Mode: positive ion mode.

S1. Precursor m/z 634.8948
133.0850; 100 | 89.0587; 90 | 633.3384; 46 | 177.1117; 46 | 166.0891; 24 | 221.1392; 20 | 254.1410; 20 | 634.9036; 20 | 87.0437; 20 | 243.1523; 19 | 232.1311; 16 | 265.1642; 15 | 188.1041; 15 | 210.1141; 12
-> By mass alone: 89.0587 C4H9O2+, 87.0437 C4H7O2+. Observed at 221 s.

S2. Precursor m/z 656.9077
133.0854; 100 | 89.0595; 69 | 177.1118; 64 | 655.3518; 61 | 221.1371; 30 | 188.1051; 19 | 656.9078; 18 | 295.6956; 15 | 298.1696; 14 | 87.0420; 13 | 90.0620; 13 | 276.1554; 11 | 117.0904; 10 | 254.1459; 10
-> By mass alone: 133.0854 C6H13O3+, 89.0595 C4H9O2+. Observed at 222 s.

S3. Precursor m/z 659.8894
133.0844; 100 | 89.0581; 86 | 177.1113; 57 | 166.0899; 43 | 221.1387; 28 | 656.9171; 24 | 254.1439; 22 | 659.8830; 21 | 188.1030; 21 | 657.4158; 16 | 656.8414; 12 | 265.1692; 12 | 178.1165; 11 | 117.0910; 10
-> By mass alone: 117.0910 C6H13O2+. Observed at 222 s.

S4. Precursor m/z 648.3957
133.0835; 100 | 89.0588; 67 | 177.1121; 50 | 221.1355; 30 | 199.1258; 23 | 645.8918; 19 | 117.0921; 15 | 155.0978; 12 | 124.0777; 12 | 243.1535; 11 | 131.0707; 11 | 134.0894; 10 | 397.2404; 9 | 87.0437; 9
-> Best ion formula, uncertain: C32H58NO12+. This scan alone may not settle the call. Some main peaks are unassigned, so the spectrum may be mixed. Observed at 223 s.

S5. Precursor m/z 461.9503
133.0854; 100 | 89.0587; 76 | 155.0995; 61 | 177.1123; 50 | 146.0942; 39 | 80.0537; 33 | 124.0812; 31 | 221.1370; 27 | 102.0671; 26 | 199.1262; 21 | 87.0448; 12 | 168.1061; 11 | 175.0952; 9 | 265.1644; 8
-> By mass alone: 133.0854 C6H13O3+, 89.0587 C4H9O2+. Observed at 225 s.

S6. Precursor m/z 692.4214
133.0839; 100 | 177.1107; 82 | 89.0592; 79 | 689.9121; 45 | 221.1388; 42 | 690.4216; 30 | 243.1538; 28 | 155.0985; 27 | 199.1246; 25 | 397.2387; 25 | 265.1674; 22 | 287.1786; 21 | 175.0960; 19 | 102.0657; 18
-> Best ion formula, uncertain: C34H62NO13+. This scan alone may not settle the call. Observed at 226 s.

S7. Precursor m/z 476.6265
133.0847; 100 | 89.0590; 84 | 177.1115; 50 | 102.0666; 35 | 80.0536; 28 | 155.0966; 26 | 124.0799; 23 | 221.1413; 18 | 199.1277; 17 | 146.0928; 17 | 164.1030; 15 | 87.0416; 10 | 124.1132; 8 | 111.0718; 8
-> By mass alone: 89.0590 C4H9O2+. Observed at 229 s.

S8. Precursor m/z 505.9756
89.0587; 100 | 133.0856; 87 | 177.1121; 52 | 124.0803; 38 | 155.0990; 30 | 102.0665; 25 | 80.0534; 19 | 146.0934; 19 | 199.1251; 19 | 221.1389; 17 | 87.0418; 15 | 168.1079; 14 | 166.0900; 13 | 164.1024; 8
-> By mass alone: 133.0856 C6H13O3+, 89.0587 C4H9O2+. Observed at 230 s.

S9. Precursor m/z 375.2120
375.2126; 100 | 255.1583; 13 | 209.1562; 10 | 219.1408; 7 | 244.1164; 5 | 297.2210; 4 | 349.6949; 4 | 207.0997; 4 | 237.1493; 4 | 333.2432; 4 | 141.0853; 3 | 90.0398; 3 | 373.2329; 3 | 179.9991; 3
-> Best ion formula, uncertain: C20H32NaO5+. This scan alone may not settle the call. Observed at 230 s.

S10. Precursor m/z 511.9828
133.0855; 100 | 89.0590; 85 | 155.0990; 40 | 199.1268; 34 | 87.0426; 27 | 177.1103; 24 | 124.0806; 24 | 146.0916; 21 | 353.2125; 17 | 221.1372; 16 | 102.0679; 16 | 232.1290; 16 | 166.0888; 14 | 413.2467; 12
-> By mass alone: 146.0916 C5H12N3O2+, 133.0855 C6H13O3+, 89.0590 C4H9O2+. Observed at 231 s.

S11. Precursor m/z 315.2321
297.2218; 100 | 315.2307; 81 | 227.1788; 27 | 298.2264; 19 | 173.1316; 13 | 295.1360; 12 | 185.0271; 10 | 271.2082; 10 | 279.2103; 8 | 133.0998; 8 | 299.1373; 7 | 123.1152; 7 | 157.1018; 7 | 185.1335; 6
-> Ion C21H31O2+, likely [M+H]+ of C21H30O2; structure open. Observed at 233 s.

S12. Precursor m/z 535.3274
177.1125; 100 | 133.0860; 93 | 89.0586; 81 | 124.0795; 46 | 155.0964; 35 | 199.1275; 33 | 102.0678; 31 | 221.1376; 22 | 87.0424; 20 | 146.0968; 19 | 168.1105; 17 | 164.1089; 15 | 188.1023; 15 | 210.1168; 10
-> Best ion formula, uncertain: C30H47O8+. This scan alone may not settle the call. Observed at 233 s.

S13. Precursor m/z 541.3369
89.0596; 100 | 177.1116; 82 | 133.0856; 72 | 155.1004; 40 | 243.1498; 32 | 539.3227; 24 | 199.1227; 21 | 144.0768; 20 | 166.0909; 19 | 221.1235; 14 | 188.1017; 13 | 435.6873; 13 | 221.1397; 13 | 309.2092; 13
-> By mass alone: 133.0856 C6H13O3+, 89.0596 C4H9O2+. Observed at 233 s.

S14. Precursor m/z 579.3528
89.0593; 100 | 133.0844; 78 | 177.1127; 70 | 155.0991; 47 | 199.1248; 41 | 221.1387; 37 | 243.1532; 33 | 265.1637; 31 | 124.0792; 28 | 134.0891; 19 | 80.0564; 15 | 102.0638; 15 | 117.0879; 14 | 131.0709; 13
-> Best ion formula, uncertain: C32H51O9+. This scan alone may not settle the call. Some main peaks are unassigned, so the spectrum may be mixed. Observed at 236 s.

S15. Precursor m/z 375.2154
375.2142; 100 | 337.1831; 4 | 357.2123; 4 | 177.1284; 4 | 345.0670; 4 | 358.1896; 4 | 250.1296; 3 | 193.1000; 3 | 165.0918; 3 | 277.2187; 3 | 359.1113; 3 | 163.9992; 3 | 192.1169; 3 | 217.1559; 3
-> Best ion formula, uncertain: C20H32NaO5+. This scan alone may not settle the call. Observed at 237 s.

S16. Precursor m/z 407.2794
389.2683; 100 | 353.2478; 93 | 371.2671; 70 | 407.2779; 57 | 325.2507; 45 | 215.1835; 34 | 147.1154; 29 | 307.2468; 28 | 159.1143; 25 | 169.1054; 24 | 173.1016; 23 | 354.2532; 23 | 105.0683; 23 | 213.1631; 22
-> Ion C24H39O5+, likely [M+H]+ of C24H38O5; structure open. Observed at 237 s.

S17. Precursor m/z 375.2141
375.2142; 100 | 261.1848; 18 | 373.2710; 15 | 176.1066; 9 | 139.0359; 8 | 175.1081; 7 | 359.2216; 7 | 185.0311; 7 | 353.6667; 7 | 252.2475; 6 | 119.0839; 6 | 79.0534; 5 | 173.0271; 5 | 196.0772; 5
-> Best ion formula, uncertain: C20H32NaO5+. Observed at 238 s.

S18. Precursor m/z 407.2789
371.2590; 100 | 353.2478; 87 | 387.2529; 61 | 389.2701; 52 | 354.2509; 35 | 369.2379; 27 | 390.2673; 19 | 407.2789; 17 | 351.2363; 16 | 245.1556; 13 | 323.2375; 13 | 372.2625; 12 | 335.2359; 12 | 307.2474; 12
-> Ion formula C24H39O5+; adduct and structure open. This scan alone may not settle the call. Observed at 238 s.

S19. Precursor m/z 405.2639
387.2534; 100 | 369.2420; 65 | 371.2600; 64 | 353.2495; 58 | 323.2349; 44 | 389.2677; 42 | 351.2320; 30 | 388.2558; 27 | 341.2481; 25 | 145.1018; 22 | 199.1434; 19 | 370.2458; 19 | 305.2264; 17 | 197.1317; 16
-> Best ion formula, uncertain: C24H37O5+. Observed at 239 s.

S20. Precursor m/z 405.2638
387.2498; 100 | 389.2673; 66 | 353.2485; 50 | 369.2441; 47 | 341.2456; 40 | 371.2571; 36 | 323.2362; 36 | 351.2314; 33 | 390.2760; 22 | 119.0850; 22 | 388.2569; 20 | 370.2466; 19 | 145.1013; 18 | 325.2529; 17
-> Ion C24H37O5+, likely [M+H]+ of C24H36O5; structure open. Observed at 240 s.

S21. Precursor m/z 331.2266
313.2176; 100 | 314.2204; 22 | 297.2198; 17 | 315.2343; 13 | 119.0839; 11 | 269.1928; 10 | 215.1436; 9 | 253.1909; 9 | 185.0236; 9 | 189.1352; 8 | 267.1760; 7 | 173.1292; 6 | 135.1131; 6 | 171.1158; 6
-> Best ion formula, uncertain: C21H31O3+. Observed at 243 s.

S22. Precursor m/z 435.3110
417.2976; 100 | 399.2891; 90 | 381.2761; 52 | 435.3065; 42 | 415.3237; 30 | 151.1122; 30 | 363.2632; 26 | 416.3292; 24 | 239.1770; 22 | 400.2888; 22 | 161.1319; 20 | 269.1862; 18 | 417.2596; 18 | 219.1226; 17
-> Ion formula C26H43O5+; adduct and structure open. Observed at 243 s.

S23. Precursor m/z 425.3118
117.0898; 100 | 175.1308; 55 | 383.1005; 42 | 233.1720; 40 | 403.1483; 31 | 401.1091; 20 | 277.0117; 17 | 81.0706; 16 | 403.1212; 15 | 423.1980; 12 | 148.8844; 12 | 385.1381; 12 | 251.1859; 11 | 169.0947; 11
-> Best ion formula, uncertain: C21H45O8+. This scan alone may not settle the call. Some main peaks are unassigned, so the spectrum may be mixed. Observed at 245 s.

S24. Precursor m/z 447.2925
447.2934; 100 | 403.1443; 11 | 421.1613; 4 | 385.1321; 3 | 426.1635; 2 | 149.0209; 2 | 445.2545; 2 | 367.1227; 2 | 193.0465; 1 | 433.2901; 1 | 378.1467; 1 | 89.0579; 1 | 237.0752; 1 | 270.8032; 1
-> Best ion formula, uncertain: C21H44NaO8+. This ion alone may not settle the call. Observed at 245 s.

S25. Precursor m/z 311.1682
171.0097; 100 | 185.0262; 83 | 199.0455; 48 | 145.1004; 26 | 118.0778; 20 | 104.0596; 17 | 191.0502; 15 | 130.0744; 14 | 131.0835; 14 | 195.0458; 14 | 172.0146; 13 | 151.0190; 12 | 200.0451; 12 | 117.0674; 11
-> Ion C17H27O3S+, likely [M+H]+ of C17H26O3S; structure open. This scan alone may not settle the call. Observed at 246 s.
Peak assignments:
- 118.0778 C9H10+•
- 145.1004 C11H13+
- 171.0097 C7H7O3S+
- 185.0262 C8H9O3S+
- 195.0458 C10H11O2S+

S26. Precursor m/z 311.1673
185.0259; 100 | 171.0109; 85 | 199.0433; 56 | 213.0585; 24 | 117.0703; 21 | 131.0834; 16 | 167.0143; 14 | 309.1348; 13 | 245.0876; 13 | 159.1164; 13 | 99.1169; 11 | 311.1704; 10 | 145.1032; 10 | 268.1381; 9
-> Ion C17H27O3S+, likely [M+H]+ of C17H26O3S; structure open. Observed at 246 s.
Peak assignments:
- 99.1169 C7H15+
- 117.0703 C9H9+
- 145.1032 C8H17S+
- 159.1164 C12H15+
- 171.0109 C7H7O3S+
- 185.0259 C8H9O3S+

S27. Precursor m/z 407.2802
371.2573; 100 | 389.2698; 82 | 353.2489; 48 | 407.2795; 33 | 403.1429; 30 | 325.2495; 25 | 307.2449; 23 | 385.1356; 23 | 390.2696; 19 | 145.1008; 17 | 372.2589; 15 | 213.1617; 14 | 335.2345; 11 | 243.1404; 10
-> Ion formula C24H39O5+; adduct and structure open. This scan alone may not settle the call. Observed at 247 s.

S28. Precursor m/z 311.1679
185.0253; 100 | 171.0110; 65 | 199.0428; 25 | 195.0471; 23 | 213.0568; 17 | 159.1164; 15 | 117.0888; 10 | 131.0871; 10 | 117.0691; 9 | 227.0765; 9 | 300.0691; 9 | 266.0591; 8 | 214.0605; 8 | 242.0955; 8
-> Best ion formula, uncertain: C17H27O3S+. Observed at 247 s.
Peak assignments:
- 117.0691 C9H9+
- 159.1164 C12H15+
- 171.0110 C7H7O3S+
- 185.0253 C8H9O3S+
- 195.0471 C10H11O2S+
- 213.0568 C10H13O3S+

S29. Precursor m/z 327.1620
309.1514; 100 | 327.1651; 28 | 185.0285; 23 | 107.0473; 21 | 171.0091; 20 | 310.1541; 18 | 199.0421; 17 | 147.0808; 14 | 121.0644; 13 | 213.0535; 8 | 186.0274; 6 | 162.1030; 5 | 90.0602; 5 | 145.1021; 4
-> Best ion formula, uncertain: C17H27O4S+. This scan alone may not settle the call. Observed at 248 s.
Peak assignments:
- 121.0644 C8H9O+
- 147.0808 C10H11O+
- 199.0421 C9H11O3S+
- 309.1514 C17H25O3S+
- 327.1651 C17H27O4S+ (precursor)

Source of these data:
Sample origin: Homo sapiens
Mass spectrometer: maXis impact HD
Preparation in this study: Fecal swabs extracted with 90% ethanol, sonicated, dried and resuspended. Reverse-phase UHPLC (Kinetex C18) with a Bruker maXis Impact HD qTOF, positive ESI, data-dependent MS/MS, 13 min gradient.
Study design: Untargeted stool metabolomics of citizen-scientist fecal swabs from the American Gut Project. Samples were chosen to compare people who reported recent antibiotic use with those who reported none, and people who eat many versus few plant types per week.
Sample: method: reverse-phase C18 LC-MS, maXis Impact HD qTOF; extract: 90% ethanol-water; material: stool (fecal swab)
Project: American Gut Phase 1 - Metabolomics
Accession: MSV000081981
